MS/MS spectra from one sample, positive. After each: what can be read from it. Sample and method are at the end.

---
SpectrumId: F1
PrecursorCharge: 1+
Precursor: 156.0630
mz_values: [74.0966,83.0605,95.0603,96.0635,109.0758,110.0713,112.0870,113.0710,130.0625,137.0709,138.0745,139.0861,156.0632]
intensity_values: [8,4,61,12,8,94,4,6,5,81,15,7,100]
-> Composition C5H11NNaO3+; not identified further. This ion alone may not settle the call. Eluted at 17 s.

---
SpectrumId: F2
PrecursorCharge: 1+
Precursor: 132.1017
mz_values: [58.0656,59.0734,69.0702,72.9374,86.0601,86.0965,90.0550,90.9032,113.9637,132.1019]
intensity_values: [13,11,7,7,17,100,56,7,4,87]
ion: ["C3H8N+ (loss of C3H6O2)",null,"C5H9+ (loss of CH5NO2)",null,"C4H8NO+ (loss of C2H6O)","C5H12N+ (loss of CH2O2)","C3H8NO2+ (loss of C3H6)",null,null,"C6H14NO2+ (precursor)"]
-> [M+H]+ of C6H13NO2; a weak lead is Leucine, CC(C)CC(N)C(=O)O or something close to it. Class: Carboxylic acids and derivatives. Eluted at 15 s.
Chance of each structure for C6H13NO2 [M+H]+: Leucine, CC(C)CC(N)C(=O)O (65%); Isoleucine, CCC(C)C(N)C(=O)O (5%); none of these (30%)

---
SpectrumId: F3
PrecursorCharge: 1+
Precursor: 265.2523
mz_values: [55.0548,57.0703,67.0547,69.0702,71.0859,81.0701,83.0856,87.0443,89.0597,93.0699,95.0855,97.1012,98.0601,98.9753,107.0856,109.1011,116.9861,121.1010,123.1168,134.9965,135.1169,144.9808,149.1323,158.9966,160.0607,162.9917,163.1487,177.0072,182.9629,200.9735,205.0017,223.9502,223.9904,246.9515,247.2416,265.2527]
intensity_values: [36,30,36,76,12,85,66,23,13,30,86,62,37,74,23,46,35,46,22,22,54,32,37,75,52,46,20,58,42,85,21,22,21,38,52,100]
ion: ["C4H7+","C4H9+","C5H7+ (loss of C13H26O)","C5H9+ (loss of C13H24O)","C5H11+ (loss of C13H22O)","C6H9+ (loss of C12H24O)","C6H11+ (loss of C12H22O)",null,null,"C7H9+ (loss of C11H24O)","C7H11+ (loss of C11H22O)","C7H13+ (loss of C11H20O)",null,null,"C8H11+ (loss of C10H22O)","C8H13+ (loss of C10H20O)",null,"C9H13+ (loss of C9H20O)","C9H15+ (loss of C9H18O)",null,"C10H15+ (loss of C8H18O)",null,"C11H17+ (loss of C7H16O)",null,null,null,"C12H19+ (loss of C6H14O)",null,null,null,null,null,null,null,"C18H31+ (loss of H2O)","C18H33O+ (precursor)"]
-> Tentatively the lipid FA 18:1 (C18H34O2, [M+H-H2O]+). Eluted at 15 s.

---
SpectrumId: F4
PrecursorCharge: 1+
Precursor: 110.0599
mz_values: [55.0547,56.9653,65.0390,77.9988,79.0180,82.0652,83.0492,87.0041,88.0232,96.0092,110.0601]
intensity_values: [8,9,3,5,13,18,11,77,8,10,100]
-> Ion formula probably C6H8NO+. This scan alone may not settle the call. Eluted at 15 s.

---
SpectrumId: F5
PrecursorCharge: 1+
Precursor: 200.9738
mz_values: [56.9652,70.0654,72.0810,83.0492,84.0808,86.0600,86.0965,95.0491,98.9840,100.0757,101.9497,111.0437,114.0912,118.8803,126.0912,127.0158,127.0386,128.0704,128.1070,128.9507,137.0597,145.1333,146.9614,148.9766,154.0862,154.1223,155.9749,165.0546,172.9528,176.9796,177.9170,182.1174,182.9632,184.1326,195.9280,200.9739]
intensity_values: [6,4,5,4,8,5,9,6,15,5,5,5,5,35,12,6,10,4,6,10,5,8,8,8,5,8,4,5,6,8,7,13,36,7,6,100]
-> Neutral losses: H2O to 182.9632. Eluted at 15 s.

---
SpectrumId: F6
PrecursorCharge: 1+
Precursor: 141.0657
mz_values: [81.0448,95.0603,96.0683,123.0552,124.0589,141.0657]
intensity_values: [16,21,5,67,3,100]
ion: ["C4H5N2+ (loss of C2H4O2)","C5H7N2+ (loss of CH2O2)",null,"C6H7N2O+ (loss of H2O)",null,"C6H9N2O2+ (precursor)"]
-> Tentatively imidazole propionate, O=C(O)CCc1c[nH]cn1 (C6H8N2O2, [M+H]+). Class: Azoles. Eluted at 17 s.
Chance of each structure for C6H8N2O2 [M+H]+: imidazole propionate, O=C(O)CCc1c[nH]cn1 (53%); 2-(1,2-dihydropyrazin-2-yl)acetic acid, O=C(O)CC1C=NC=CN1 (5%); none of these (42%)

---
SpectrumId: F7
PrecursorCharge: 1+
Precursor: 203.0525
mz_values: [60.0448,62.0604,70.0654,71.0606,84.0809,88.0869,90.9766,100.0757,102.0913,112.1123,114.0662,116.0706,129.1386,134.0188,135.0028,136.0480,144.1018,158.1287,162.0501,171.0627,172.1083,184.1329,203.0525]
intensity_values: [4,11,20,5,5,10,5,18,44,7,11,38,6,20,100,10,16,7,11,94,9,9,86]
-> Unassigned. Eluted at 17 s.

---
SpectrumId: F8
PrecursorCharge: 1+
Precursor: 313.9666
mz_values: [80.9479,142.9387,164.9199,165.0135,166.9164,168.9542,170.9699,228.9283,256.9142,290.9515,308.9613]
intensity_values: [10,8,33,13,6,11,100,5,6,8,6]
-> Likely inorganic or metal-containing ion. Eluted at 15 s.

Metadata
Organism: Homo sapiens
Mass spectrometer: Q Exactive
Study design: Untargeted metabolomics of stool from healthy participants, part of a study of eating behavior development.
Extract: ethanol-water (9:1)
Method: C18 RP-UHPLC, Q Exactive, positive mode
Material: stool
Clinical group: healthy
Data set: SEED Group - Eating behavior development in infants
